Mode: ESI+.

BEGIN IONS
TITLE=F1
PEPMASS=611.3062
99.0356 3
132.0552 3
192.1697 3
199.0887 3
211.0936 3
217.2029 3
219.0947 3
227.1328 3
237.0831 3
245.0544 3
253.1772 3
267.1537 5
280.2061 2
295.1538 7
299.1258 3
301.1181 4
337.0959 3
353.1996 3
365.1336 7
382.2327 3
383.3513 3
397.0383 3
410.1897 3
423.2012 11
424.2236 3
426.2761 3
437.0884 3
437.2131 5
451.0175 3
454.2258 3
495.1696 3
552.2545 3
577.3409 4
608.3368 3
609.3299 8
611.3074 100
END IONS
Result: Ion formula C29H48NaO12+; adduct and structure open. Another ion of the same compound would help confirm this. Retention 302 s.

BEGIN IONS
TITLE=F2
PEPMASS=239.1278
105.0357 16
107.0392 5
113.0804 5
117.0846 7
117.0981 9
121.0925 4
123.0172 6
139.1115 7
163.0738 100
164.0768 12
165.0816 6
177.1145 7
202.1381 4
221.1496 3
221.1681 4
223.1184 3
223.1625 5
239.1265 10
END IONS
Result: Likely formula C13H18O4 ([M+H]+, ion C13H19O4+). A better scan would help confirm this. (p = 0.90). Retention 305 s.
Possible structures for C13H18O4 [M+H]+ (probability): 1-(2-hydroxypropoxy)propan-2-yl benzoate, CC(O)COCC(C)OC(=O)c1ccccc1, p=0.16 | 1-(1-hydroxypropan-2-yloxy)propan-2-yl benzoate, CC(CO)OCC(C)OC(=O)c1ccccc1, p=0.07 | 2-(2-hydroxypropoxy)propyl benzoate, CC(O)COC(C)COC(=O)c1ccccc1, p=0.07 | 3-(3-hydroxypropoxy)propyl benzoate, O=C(OCCCOCCCO)c1ccccc1, p=0.05 | 2-(1-hydroxypropan-2-yloxy)propyl benzoate, CC(CO)OC(C)COC(=O)c1ccccc1, p=0.04 | something else, p=0.61

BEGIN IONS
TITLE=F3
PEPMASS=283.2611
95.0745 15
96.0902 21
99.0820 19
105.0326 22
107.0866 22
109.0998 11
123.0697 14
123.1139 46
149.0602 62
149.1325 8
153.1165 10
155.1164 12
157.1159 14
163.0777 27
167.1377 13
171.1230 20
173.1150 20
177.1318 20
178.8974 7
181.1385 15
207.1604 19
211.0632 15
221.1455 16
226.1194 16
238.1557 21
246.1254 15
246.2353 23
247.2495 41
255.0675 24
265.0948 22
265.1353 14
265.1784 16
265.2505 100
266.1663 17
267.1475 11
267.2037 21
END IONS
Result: Losses from the precursor: H2O to 265.2505. Ion formula probably C18H35O2+. Much of the strong signal is not assigned to this ion. Retention 299 s.

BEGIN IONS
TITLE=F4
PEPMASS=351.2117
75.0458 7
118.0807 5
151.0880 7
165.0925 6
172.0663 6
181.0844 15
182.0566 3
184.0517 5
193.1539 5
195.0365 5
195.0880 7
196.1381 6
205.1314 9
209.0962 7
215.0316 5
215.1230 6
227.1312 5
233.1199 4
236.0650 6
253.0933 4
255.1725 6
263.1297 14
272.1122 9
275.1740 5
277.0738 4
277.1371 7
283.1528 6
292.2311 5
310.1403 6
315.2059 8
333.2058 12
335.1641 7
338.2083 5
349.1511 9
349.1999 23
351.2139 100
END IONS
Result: Losses from the precursor: C5H8 to 283.1528. Ion formula probably C20H31O5+. A better scan would help confirm this. Retention 292 s.

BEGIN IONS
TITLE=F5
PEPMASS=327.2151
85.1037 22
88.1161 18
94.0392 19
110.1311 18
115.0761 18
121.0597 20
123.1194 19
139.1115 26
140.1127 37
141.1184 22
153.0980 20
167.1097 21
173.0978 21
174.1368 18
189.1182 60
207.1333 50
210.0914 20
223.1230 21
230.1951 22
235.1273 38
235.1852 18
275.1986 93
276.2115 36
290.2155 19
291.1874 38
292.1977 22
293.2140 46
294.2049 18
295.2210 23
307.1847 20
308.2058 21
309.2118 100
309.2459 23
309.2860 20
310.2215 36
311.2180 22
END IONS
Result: Ion formula probably C18H31O5+. A better scan would help confirm this. Much of the strong signal is not assigned to this ion. Retention 306 s.

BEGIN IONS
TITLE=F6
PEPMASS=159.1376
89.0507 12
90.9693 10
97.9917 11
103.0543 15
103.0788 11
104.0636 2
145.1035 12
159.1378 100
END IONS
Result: Ion formula C9H19O2+; adduct and structure open. A better scan would help confirm this. Retention 303 s.

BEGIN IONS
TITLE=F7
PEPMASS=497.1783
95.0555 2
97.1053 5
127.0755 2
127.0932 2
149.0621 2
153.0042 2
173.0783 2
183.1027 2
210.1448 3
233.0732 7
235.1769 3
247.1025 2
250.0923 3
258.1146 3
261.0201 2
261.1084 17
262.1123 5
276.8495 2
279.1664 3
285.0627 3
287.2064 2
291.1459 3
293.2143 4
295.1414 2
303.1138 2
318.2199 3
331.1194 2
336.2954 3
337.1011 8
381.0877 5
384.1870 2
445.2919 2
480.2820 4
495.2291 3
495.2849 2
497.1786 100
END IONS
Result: Ion formula C25H30NaO9+; adduct and structure open. A better scan would help confirm this. Retention 302 s.

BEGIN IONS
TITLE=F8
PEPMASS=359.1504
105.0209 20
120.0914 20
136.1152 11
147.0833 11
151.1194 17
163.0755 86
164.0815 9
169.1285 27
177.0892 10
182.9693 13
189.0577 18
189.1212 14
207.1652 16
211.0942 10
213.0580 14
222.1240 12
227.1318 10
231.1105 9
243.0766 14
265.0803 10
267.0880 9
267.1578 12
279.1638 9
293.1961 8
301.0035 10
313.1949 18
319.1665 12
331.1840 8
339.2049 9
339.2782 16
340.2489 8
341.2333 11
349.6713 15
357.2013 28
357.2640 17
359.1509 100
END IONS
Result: Ion formula C20H23O6+; adduct and structure open. A better scan would help confirm this. Retention 293 s.

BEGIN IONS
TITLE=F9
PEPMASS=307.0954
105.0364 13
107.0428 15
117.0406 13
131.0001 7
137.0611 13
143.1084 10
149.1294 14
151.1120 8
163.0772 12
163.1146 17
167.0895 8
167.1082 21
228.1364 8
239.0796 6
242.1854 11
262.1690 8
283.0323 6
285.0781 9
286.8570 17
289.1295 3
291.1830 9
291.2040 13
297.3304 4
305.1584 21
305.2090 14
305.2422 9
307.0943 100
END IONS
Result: Ion formula probably C17H16NaO4+. Another ion of the same compound would help confirm this. Retention 302 s.

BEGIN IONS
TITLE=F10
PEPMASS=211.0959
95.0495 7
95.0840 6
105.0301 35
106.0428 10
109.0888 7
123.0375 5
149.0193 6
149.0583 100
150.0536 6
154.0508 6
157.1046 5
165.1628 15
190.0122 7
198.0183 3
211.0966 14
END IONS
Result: Likely formula C11H14O4 ([M+H]+, ion C11H15O4+). (p = 0.78). Retention 297 s.
Possible structures for C11H14O4 [M+H]+ (probability): 2-(2-Hydroxyethoxy)ethyl benzoate, O=C(OCCOCCO)c1ccccc1, p=0.35 | something else, p=0.65

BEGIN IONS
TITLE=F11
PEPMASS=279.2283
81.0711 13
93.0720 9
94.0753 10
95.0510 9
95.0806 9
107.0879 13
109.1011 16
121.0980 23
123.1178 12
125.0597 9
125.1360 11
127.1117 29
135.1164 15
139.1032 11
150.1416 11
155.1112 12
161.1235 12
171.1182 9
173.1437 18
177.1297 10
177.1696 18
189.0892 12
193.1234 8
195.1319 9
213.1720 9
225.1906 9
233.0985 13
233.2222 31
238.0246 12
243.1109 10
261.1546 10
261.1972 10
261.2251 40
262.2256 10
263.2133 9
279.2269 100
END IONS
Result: Losses from the precursor: CH2O2 to 233.2222. Retention 295 s.

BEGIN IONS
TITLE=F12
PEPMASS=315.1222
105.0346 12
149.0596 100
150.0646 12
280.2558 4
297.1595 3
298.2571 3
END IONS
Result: [M+H]+ of C18H18O5, probably Diethylene glycol dibenzoate, O=C(OCCOCCOC(=O)c1ccccc1)c1ccccc1. A better scan would help confirm this. (p = 0.87). Retention 291 s.
Possible structures for C18H18O5 [M+H]+ (probability): Diethylene glycol dibenzoate, O=C(OCCOCCOC(=O)c1ccccc1)c1ccccc1, p=0.87 | something else, p=0.13

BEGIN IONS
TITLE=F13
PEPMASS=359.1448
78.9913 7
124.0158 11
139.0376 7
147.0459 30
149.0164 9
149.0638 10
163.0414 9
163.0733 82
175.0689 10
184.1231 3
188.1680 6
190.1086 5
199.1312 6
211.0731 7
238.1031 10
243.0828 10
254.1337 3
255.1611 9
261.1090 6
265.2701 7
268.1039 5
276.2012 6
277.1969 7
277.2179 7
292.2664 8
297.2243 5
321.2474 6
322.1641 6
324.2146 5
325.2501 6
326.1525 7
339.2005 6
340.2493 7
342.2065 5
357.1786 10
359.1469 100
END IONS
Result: Ion formula probably C18H24NaO6+. (p = 0.58). Retention 301 s.

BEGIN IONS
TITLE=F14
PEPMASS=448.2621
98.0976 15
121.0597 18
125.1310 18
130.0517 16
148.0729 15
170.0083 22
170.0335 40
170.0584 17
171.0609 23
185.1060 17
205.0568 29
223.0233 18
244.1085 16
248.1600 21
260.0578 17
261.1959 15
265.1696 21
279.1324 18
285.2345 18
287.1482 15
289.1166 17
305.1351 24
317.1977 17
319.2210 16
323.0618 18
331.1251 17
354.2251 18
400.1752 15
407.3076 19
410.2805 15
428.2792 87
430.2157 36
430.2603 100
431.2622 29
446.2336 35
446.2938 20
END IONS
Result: Losses from the precursor: C5H7NO3 to 319.2210. By mass alone: 125.1310 C9H17+, 98.0976 C6H12N+. Retention 307 s.

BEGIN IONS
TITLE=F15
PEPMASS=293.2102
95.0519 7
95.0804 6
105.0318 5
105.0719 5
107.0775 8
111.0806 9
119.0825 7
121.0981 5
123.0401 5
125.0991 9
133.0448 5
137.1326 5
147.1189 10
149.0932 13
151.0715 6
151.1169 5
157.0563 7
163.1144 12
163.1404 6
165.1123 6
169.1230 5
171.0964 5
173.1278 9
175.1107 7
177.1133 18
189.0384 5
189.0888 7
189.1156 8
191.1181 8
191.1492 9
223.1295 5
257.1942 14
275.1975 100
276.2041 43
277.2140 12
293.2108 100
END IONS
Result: Ion formula C18H29O3+; adduct and structure open. A better scan would help confirm this. Retention 292 s.

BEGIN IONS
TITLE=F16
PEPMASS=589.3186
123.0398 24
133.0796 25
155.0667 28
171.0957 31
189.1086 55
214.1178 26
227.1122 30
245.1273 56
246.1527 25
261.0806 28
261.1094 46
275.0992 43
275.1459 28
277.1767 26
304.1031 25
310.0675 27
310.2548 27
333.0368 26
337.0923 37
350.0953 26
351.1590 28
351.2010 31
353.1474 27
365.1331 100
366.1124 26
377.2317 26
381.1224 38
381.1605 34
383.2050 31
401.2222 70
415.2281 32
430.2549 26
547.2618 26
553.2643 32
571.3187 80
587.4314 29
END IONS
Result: Ion formula C29H49O12+; adduct and structure open. A better scan would help confirm this. Much of the strong signal is not assigned to this ion. Retention 304 s.

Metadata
Species: Homo sapiens
Instrument: maXis
Study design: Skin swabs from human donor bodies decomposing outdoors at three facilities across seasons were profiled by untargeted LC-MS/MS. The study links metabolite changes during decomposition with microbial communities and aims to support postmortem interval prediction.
Sample metadata: extract: 80% methanol; material: skin swab; method: reverse phase C18, positive ESI, maXis II; clinical group: deceased; treatment: decomposition of donor body outdoors
Data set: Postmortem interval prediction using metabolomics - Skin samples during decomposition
